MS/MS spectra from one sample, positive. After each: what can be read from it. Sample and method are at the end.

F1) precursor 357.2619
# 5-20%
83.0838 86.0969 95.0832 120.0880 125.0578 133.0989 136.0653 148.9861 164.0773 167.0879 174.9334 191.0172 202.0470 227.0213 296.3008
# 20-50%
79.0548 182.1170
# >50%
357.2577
Small ions: 86.0969 C5H12N+, 79.0548 C6H7+. RT = 3.1 min

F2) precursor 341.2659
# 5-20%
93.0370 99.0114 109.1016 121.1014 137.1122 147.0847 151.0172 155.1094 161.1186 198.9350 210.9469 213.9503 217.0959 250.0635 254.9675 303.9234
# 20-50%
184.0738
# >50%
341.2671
Small ions: 121.1014 C9H13+, 109.1016 C8H13+. RT = 3.4 min

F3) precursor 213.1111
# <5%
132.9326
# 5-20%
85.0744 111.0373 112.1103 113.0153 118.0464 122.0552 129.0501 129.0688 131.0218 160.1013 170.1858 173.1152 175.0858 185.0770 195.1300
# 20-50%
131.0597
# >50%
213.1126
Small ions: 131.0597 C8H7N2+, 85.0744 C4H9N2+. RT = 8.2 min

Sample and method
Acquired on: maXis
Sample: run type: blank
Project: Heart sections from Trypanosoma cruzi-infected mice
